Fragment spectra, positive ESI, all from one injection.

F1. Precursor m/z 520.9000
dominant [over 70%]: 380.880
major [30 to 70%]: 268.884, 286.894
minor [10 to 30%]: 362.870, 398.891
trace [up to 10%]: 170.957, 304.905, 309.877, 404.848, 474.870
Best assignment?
Likely inorganic or metal-containing ion. tR 319 s.

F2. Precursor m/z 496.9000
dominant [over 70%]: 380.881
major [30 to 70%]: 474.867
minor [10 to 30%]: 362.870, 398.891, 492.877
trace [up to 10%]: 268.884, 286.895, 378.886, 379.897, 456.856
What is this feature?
Likely inorganic or metal-containing ion. tR 321 s.

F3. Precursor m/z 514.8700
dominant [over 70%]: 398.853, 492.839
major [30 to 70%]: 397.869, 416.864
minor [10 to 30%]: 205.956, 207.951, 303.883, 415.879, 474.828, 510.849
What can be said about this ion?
Likely inorganic or metal-containing ion. tR 328 s.

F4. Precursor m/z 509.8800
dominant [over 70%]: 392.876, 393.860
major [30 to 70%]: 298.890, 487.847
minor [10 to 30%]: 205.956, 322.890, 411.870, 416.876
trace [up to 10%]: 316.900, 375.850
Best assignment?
Likely inorganic or metal-containing ion. tR 339 s.

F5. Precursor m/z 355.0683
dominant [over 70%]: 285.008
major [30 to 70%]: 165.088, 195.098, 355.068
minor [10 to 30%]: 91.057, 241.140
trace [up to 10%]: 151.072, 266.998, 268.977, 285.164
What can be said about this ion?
Likely siloxane background ion. tR 342 s.

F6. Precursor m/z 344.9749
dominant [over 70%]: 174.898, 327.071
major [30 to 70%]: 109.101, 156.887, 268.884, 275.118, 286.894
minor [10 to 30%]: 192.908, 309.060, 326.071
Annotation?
Small ions: 109.101 C8H13+. No formula scored well. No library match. tR 345 s.

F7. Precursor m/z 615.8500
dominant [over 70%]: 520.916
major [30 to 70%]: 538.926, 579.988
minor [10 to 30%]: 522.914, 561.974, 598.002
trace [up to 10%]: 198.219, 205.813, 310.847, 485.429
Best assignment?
Likely inorganic or metal-containing ion. tR 350 s.

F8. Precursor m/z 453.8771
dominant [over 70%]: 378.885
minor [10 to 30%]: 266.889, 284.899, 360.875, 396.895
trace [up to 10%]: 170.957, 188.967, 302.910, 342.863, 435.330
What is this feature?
Likely inorganic or metal-containing ion. tR 352 s.

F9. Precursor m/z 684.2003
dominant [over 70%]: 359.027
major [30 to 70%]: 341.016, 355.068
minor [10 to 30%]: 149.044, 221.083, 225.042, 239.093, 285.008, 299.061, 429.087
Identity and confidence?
Likely siloxane background ion. tR 360 s.

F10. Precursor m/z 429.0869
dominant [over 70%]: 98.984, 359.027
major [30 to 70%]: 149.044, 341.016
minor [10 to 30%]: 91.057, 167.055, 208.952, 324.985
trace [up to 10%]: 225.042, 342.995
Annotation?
Likely siloxane background ion. tR 366 s.

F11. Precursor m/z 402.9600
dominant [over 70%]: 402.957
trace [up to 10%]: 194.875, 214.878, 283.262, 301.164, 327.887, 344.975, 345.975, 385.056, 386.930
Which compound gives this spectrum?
Likely inorganic or metal-containing ion. tR 369 s.

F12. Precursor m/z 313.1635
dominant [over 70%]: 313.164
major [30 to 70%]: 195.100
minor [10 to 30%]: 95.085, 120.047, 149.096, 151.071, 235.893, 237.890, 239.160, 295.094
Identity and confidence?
Ion formula probably C16H25O6+. tR 375 s.

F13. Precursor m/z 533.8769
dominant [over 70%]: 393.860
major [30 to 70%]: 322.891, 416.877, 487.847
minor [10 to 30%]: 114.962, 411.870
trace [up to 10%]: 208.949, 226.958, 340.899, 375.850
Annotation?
Likely inorganic or metal-containing ion. tR 381 s.

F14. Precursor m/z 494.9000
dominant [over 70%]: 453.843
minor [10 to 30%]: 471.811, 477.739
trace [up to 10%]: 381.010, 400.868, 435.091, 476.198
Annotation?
Likely inorganic or metal-containing ion. This scan alone may not settle the call. tR 385 s.

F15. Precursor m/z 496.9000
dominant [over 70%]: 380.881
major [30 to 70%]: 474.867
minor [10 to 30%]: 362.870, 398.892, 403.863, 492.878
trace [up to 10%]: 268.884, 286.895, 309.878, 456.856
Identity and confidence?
Likely inorganic or metal-containing ion. tR 390 s.

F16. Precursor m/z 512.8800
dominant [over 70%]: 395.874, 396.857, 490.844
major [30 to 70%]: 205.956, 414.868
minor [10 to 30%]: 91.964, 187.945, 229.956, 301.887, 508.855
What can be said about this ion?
Likely inorganic or metal-containing ion. tR 391 s.

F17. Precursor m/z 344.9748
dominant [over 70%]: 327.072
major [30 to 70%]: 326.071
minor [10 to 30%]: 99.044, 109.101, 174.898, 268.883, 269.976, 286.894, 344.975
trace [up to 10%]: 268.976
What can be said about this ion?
Small ions: 109.101 C8H13+, 99.044 C5H7O2+. No formula scored well. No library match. tR 406 s.

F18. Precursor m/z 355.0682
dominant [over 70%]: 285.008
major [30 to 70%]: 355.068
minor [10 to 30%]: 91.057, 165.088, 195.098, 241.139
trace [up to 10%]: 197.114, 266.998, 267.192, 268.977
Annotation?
Likely siloxane background ion. tR 412 s.

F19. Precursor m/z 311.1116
dominant [over 70%]: 133.064 [C9H9O+]
minor [10 to 30%]: 241.140, 294.205
trace [up to 10%]: 125.023, 151.073, 165.088, 195.098, 197.114, 209.113, 233.151
What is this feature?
Ion formula probably C16H15N4O3+. This scan alone may not settle the call. tR 419 s.

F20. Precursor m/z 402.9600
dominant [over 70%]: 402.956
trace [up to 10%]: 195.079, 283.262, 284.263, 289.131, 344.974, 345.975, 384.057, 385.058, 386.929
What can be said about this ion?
Likely inorganic or metal-containing ion. This scan alone may not settle the call. tR 427 s.

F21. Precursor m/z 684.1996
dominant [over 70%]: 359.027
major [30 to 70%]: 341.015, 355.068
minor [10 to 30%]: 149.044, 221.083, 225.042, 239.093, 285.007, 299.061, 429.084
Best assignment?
Likely siloxane background ion. tR 433 s.

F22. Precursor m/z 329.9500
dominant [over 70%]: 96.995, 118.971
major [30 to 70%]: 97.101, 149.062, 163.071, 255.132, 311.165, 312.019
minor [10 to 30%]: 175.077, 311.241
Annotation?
Small ions: 97.101 C7H13+. No formula scored well. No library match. tR 437 s.

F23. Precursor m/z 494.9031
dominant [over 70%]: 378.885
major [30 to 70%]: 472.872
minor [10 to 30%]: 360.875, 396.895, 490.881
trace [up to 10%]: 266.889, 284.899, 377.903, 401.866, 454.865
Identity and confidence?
Likely inorganic or metal-containing ion. tR 451 s.

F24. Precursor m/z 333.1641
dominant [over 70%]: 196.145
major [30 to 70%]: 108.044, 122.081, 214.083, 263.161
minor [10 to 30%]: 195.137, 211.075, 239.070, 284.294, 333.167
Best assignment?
Small ions: 122.081 C4H12NO3+, 108.044 C6H6NO+. No formula scored well. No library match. tR 452 s.

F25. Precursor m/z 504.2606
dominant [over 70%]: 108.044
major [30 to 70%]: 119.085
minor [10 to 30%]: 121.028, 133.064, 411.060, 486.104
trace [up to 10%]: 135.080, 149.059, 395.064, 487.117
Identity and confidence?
Small ions: 135.080 C9H11O+, 119.085 C9H11+, 108.044 C6H6NO+. Formula candidates: C24H42NO8S+ (score 0.19, explains 55%). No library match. tR 454 s.

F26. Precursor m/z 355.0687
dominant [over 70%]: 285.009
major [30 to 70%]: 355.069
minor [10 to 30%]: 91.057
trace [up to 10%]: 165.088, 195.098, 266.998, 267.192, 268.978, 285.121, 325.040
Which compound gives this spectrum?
Likely siloxane background ion. tR 468 s.

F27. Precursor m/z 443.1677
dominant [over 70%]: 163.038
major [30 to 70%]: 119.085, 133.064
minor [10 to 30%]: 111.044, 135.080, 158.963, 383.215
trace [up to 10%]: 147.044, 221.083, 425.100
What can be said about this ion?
Small ions: 119.085 C9H11+, 111.044 C6H7O2+. No formula scored well. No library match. tR 479 s.

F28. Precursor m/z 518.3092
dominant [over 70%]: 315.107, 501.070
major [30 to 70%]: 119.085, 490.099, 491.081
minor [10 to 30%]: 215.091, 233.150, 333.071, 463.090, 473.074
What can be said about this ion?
Small ions: 119.085 C9H11+. No formula scored well. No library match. tR 480 s.

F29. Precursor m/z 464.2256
dominant [over 70%]: 226.179 [C13H24NO2+], 270.205 [C15H28NO3+]
major [30 to 70%]: 404.937
minor [10 to 30%]: 119.085 [C9H11+], 126.022, 180.174 [C12H22N+], 194.115, 208.169 [C13H22NO+], 271.187, 406.944
What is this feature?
Ion formula probably C24H34NO8+. This scan alone may not settle the call. tR 499 s.

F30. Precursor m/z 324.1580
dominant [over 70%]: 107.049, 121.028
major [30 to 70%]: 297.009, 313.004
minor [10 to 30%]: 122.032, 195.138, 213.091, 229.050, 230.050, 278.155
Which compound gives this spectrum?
Ion formula probably C20H22NO3+. This scan alone may not settle the call. tR 502 s.

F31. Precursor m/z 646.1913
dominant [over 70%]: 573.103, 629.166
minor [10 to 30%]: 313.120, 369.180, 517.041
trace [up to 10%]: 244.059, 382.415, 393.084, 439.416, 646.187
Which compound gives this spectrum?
Neutral losses: NH3 to 629.166. Formula candidates: C31H36NO12S+ (score 0.66, explains 66%). Assuming C31H36NO12S+: peaks explained: 629.166 C31H33O12S+, 573.103 C27H25O12S+, 517.041 C23H17O12S+, 393.084 C15H21O10S+, 313.120 C22H17O2+, 244.059 C13H10NO4+. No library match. tR 504 s.

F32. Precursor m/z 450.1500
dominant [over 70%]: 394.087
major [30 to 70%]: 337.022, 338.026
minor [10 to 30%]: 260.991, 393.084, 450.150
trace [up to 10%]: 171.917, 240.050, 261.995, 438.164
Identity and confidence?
Neutral losses: C4H8 to 394.087. Formula candidates: C21H28N3O4S2+ (score 0.12, explains 61%). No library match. tR 510 s.

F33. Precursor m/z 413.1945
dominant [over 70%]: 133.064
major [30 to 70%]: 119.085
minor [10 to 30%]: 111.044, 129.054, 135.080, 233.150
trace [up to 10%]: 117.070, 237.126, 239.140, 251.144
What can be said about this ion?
Small ions: 129.054 C6H9O3+, 119.085 C9H11+, 117.070 C9H9+, 111.044 C6H7O2+. No formula scored well. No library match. tR 517 s.

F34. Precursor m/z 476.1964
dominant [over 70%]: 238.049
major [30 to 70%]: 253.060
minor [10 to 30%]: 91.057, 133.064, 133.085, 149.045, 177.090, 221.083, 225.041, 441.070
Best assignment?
No formula scored well. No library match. tR 527 s.

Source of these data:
Organism: Homo sapiens
Instrument: LTQ Orbitrap Velos
Preparation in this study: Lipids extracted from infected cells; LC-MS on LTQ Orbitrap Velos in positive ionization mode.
Material: cells
Strain: 2B4
Treatment: icSARS-CoV infection
Time: 0 h post-infection
Dose: MOI 5
Method: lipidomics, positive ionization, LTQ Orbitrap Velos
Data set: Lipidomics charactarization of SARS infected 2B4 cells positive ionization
